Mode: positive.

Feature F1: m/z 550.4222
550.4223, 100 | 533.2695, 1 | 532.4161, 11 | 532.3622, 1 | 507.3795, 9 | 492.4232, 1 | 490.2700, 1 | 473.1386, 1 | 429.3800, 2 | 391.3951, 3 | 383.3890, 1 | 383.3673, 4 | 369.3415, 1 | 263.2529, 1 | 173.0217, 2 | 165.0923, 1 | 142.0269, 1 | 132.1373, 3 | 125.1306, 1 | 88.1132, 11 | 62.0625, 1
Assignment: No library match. Ranked ion formulas (unconfirmed): C29H61NO6P+, score 0.42. Neutral losses: H2O to 532.4161. Small ions: 165.0923 C10H13O2+, 88.1132 C5H14N+. Retention time: 294 s.

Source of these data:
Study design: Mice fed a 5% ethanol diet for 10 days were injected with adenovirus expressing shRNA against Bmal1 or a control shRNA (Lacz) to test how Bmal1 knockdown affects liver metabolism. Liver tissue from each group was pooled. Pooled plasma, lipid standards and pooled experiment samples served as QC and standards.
Method: positive mode
Run type: pooled QC
Study: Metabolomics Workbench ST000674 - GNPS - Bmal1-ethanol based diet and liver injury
Keywords: Metabolomics Workbench, ST000674, MS analysis
